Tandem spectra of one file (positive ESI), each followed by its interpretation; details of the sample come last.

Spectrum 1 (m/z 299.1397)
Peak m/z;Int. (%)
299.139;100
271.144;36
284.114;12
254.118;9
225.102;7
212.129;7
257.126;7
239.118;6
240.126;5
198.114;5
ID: Neutral losses: CO to 271.144, CH3NO to 254.118, C2H4O2 to 239.118. No formula scored well. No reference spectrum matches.

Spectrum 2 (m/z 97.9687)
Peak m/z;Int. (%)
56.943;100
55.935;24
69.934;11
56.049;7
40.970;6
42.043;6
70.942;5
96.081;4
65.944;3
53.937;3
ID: Likely inorganic or metal-containing ion. Estimated probability 0.80.

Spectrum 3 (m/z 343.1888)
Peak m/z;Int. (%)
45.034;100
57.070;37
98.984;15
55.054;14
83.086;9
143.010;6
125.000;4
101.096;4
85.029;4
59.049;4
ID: [M+H]+ of C14H31O7P; a weak lead is 2-butoxyethyl bis(2-ethoxyethyl) phosphate, CCCCOCCOP(=O)(OCCOCC)OCCOCC or something close to it. Class: Organic phosphoric acids and derivatives. Estimated probability 0.52.
Ranked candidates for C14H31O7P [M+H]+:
bis(2-butoxyethyl) 2-hydroxyethyl phosphate, CCCCOCCOP(=O)(OCCO)OCCOCCCC (30%)
CCCCOCCOCCOP(=O)(O)OCCOCCCC (in silico) (11%)
2-butoxyethyl bis(2-ethoxyethyl) phosphate, CCCCOCCOP(=O)(OCCOCC)OCCOCC (3%)
something else (56%)
Peak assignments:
143.010 = C2H8O5P+
125.000 = C2H6O4P+
101.096 = C6H13O+
98.984 = H4O4P+
85.029 = C4H5O2+
83.086 = C6H11+
59.049 = C3H7O+
57.070 = C4H9+
55.054 = C4H7+
45.034 = C2H5O+

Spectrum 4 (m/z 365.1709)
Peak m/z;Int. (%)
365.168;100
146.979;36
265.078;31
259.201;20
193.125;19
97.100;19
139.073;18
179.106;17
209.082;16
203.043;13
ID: Ion formula C14H31NaO7P+; adduct and structure open. This ion alone may not settle the call.

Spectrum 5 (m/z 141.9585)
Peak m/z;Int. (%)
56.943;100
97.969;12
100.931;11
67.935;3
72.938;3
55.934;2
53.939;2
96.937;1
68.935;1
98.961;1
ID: Likely inorganic or metal-containing ion. Estimated probability 0.80.

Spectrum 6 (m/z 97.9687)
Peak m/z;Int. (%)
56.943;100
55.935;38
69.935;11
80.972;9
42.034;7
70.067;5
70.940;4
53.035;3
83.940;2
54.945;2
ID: Likely inorganic or metal-containing ion. Estimated probability 0.80.

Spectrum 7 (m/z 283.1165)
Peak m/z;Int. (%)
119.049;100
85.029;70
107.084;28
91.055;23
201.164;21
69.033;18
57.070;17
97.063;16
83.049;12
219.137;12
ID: Neutral losses: C6H8O6 to 107.084. By mass alone: 85.029 C4H5O2+, 83.049 C5H7O+, 69.033 C4H5O+, 57.070 C4H9+. No formula scored well. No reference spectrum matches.

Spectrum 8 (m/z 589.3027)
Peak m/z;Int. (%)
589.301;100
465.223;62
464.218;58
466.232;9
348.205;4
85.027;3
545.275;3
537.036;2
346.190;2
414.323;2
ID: C33H41N4O6+; most likely C33H40N4O6 as [M+H]+. No structure assigned. Class: Tetrapyrroles and derivatives. Estimated probability 0.81.
Ranked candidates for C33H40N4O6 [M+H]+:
CC=C1C(=CC2=NC(=Cc3[nH]c(CC4NC(=O)C(CC)=C4C)c(C)c3CCC(=O)O)C(CCC(=O)O)=C2C)NC(=O)C1C (in silico) (13%)
something else (87%)
Peak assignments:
589.301 = C33H41N4O6+ (precursor)
545.275 = C31H37N4O5+ (loss of C2H4O)
466.232 = C26H32N3O5+
464.218 = C26H30N3O5+

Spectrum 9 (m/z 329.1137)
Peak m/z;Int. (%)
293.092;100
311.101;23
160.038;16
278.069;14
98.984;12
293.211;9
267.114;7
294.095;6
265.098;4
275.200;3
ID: C17H17N2O5+; most likely C17H16N2O5 as [M+H]+. No structure assigned. Estimated probability 0.82.
Peak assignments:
311.101 = C17H15N2O4+ (loss of H2O)
293.092 = C17H13N2O3+ (loss of 2 H2O)
278.069 = C16H10N2O3+•
160.038 = C9H6NO2+

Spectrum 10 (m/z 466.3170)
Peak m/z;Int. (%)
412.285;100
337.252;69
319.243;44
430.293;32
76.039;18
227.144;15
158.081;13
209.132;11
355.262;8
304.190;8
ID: [M+H]+ of C26H43NO6, probably glycocholic acid, CC(CCC(=O)NCC(=O)O)C1CCC2C3C(O)CC4CC(O)CCC4(C)C3CC(O)C12C. Estimated probability 0.71.
Ranked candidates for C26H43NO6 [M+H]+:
glycocholic acid, CC(CCC(=O)NCC(=O)O)C1CCC2C3C(O)CC4CC(O)CCC4(C)C3CC(O)C12C (71%)
CC(CCC(=O)NCC(=O)O)C1CCC2C3(O)CCC4CC(O)CCC4(C)C3CC(O)C12C (6%)
something else (23%)
Peak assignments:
430.293 = C26H40NO4+ (loss of 2 H2O)
412.285 = C26H38NO3+ (loss of 3 H2O)
355.262 = C24H35O2+
337.252 = C24H33O+
319.243 = C24H31+
304.190 = C18H26NO3+
209.132 = C16H17+
158.081 = C7H12NO3+ (*C(C)CCC(=O)NCC(=O)O)
76.039 = C2H6NO2+

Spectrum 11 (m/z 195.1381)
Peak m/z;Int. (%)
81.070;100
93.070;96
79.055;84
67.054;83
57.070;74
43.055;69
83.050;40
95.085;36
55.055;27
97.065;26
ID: C12H19O2+; most likely C12H18O2 as [M+H]+. No structure assigned. Class: Lactones. Estimated probability 0.78.
Peak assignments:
97.065 = C6H9O+ (loss of C6H10O)
95.085 = C7H11+
93.070 = C7H9+
83.050 = C5H7O+
81.070 = C6H9+
79.055 = C6H7+
67.054 = C5H7+
57.070 = C4H9+
55.055 = C4H7+
43.055 = C3H7+

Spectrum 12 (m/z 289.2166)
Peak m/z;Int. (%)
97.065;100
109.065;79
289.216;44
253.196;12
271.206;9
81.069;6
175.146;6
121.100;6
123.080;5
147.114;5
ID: [M+H]+ of C19H28O2; best candidate, uncertain: Testosterone, CC12CCC(=O)C=C1CCC1C2CCC2(C)C(O)CCC12. Class: Steroids and steroid derivatives. Estimated probability 0.63.
Ranked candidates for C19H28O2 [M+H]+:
Testosterone, CC12CCC(=O)C=C1CCC1C2CCC2(C)C(O)CCC12 (63%)
CC1CC2C(CCC3=CC(=O)CCC32C)C2CCC(O)C12 (4%)
something else (33%)
Peak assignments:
289.216 = C19H29O2+ (precursor)
271.206 = C19H27O+ (loss of H2O)
253.196 = C19H25+ (loss of 2 H2O)
123.080 = C8H11O+
109.065 = C7H9O+
97.065 = C6H9O+
81.069 = C6H9+

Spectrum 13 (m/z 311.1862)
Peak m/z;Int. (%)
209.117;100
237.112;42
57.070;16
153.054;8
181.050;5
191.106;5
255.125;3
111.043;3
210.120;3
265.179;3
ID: C17H27O5+; most likely C17H26O5 as [M+H]+. No structure assigned. Estimated probability 0.82.
Peak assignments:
237.112 = C13H17O4+ (loss of C4H10O)
209.117 = C12H17O3+
191.106 = C12H15O2+
181.050 = C9H9O4+
153.054 = C8H9O3+
57.070 = C4H9+

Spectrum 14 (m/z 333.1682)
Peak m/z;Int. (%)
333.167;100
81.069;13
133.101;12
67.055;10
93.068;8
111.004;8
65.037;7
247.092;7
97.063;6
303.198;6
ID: By mass alone: 133.101 C10H13+. No formula scored well. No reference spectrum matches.

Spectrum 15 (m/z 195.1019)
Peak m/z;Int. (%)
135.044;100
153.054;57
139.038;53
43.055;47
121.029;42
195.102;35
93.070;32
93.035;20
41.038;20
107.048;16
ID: C11H15O3+; most likely C11H14O3 as [M+H]+. No structure assigned. Estimated probability 0.88.
Peak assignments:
195.102 = C11H15O3+ (precursor)
153.054 = C8H9O3+ (loss of C3H6)
139.038 = C7H7O3+ (loss of C4H8)
135.044 = C8H7O2+ (loss of C3H8O)
121.029 = C7H5O2+ (loss of C4H10O)
93.070 = C7H9+
41.038 = C3H5+

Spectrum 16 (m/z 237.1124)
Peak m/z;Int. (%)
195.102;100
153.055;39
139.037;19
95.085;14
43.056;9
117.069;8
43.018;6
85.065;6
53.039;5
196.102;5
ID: C13H17O4+; most likely C13H16O4 as [M+H]+. No structure assigned. Estimated probability 0.82.
Peak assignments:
195.102 = C11H15O3+ (loss of C2H2O)
153.055 = C8H9O3+ (loss of C5H8O)
117.069 = C9H9+
95.085 = C7H11+
85.065 = C5H9O+
53.039 = C4H5+
43.018 = C2H3O+

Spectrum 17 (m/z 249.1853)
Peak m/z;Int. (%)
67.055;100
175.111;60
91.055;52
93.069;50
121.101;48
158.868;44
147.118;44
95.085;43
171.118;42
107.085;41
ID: Ion formula C16H25O2+; adduct and structure open.

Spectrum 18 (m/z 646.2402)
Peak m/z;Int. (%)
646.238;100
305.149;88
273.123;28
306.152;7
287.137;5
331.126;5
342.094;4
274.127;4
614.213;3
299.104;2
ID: No formula scored well. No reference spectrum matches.

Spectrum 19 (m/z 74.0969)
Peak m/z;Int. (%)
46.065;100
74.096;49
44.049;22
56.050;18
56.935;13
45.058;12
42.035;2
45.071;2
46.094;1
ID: Ion formula C4H12N+; adduct and structure open. Class: Organonitrogen compounds. Estimated probability 1.00.
Peak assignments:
74.096 = C4H12N+ (precursor)
46.065 = C2H8N+ (loss of C2H4)
44.049 = C2H6N+ (loss of C2H6)

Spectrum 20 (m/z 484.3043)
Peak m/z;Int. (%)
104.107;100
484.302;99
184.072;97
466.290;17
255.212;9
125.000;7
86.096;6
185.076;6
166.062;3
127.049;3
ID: A weak lead: LPC 14:0;O, C22H46NO8P, [M+H]+. Estimated probability 0.92.
Peak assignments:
484.302 = C22H47NO8P+ (precursor)
184.072 = C5H15NO4P+
125.000 = C2H6O4P+
104.107 = C5H14NO+
86.096 = C5H12N+

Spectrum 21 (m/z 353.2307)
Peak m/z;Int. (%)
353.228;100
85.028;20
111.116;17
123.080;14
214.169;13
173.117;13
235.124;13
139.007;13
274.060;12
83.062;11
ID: By mass alone: 173.117 C9H17O3+, 123.080 C8H11O+, 85.028 C4H5O2+. No formula scored well. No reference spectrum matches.

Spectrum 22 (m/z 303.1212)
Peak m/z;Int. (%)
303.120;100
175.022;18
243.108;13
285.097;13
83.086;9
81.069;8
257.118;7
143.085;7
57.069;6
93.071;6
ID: By mass alone: 143.085 C11H11+, 83.086 C6H11+. No formula scored well. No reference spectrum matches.

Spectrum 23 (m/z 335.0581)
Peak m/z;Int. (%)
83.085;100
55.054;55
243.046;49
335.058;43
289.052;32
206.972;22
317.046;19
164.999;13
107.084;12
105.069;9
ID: Neutral losses: H2O to 317.046, CH2O2 to 289.052. By mass alone: 105.069 C8H9+, 83.085 C6H11+, 55.054 C4H7+. No formula scored well. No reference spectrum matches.

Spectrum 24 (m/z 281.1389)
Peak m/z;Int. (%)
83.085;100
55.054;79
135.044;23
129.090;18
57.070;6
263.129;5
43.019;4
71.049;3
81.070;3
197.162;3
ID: [M+H]+ of C15H20O5; best candidate, uncertain: 3-(4-carboxy-4-methylpentoxy)-4-methylbenzoic acid, Cc1ccc(C(=O)O)cc1OCCCC(C)(C)C(=O)O. Class: Benzene and substituted derivatives. Estimated probability 0.66.
Ranked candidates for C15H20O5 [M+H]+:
3-(4-carboxy-4-methylpentoxy)-4-methylbenzoic acid, Cc1ccc(C(=O)O)cc1OCCCC(C)(C)C(=O)O (66%)
something else (34%)
Peak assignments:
135.044 = C8H7O2+
129.090 = C7H13O2+
83.085 = C6H11+
57.070 = C4H9+
55.054 = C4H7+

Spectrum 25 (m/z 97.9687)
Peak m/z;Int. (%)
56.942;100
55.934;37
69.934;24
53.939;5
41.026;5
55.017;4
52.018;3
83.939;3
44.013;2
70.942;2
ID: Likely inorganic or metal-containing ion. Estimated probability 0.80.

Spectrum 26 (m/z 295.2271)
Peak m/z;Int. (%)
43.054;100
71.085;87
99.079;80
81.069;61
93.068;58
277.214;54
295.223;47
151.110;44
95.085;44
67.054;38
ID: By mass alone: 67.054 C5H7+, 43.054 C3H7+. No formula scored well. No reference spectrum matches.

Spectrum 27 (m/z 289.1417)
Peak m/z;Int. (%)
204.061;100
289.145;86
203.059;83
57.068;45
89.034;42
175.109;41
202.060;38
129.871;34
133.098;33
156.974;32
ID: No formula scored well. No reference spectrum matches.

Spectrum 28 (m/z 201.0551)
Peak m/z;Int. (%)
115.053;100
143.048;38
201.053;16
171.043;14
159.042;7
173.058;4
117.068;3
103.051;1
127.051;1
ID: Ion formula probably C12H9O3+. The call may need more than this one scan. Estimated probability 0.84.
Ranked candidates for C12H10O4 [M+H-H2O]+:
Piperic Acid, O=C(O)C=CC=Cc1ccc2c(c1)OCO2 (30%)
something else (70%)
Peak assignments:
201.053 = C12H9O3+ (precursor)
171.043 = C11H7O2+ (loss of CH2O)
143.048 = C10H7O+ (loss of C2H2O2)
115.053 = C9H7+ (loss of C3H2O3)

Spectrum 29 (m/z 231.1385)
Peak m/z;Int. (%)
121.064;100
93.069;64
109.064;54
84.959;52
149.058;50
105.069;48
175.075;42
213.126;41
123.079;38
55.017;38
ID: Ion formula C15H19O2+; adduct and structure open.

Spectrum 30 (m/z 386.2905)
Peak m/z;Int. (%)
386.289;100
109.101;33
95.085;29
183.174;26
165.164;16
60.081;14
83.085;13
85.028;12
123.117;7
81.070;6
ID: C21H40NO5+; most likely C21H39NO5 as [M+H]+. No structure assigned. Estimated probability 0.82.
Peak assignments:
386.289 = C21H40NO5+ (precursor)
183.174 = C12H23O+
165.164 = C12H21+
123.117 = C9H15+
109.101 = C8H13+
95.085 = C7H11+
85.028 = C4H5O2+
83.085 = C6H11+
81.070 = C6H9+
60.081 = C3H10N+

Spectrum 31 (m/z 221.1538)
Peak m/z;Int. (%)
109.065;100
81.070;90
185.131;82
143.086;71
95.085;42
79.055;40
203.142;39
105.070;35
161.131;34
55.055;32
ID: Ion formula probably C14H21O2+. The call may need more than this one scan. Estimated probability 0.83.
Peak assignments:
203.142 = C14H19O+ (loss of H2O)
143.086 = C11H11+ (loss of C3H10O2)
109.065 = C7H9O+
105.070 = C8H9+
95.085 = C7H11+
81.070 = C6H9+
55.055 = C4H7+

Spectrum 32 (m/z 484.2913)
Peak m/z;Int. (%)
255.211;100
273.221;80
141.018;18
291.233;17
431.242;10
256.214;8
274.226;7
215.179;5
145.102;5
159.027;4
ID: Likely Androsterone glucuronide, CC12CCC3C(CCC4CC(OC5OC(C(=O)O)C(O)C(O)C5O)CCC43C)C1CCC2=O or a close isomer (C25H38O8, [M+NH4]+). Class: Steroids and steroid derivatives. Estimated probability 0.75.
Ranked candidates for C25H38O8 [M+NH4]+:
Androsterone glucuronide, CC12CCC3C(CCC4CC(OC5OC(C(=O)O)C(O)C(O)C5O)CCC43C)C1CCC2=O (75%)
5alpha-dihydrotestosterone 17-O-(beta-glucuronate), CC12CCC(=O)CC1CCC1C2CCC2(C)C(OC3OC(C(=O)O)C(O)C(O)C3O)CCC12 (5%)
something else (20%)
Peak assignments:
431.242 = C25H35O6+ (loss of 2 H2O + NH3)
273.221 = C19H29O+
255.211 = C19H27+
215.179 = C16H23+
141.018 = C6H5O4+

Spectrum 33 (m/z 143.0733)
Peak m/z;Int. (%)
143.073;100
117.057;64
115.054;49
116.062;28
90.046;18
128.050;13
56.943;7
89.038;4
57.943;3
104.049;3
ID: Neutral losses: HCN to 116.062. By mass alone: 115.054 C9H7+, 89.038 C7H5+. No formula scored well. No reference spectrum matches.

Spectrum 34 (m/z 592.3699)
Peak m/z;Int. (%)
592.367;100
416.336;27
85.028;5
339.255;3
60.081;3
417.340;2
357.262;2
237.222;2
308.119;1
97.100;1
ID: Neutral losses: C6H8O6 to 416.336. By mass alone: 85.028 C4H5O2+. No formula scored well. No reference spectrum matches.

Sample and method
Source: Homo sapiens
Mass spectrometer: 6545 Q-TOF LC/MS
Dose: 15 uL injection
Study: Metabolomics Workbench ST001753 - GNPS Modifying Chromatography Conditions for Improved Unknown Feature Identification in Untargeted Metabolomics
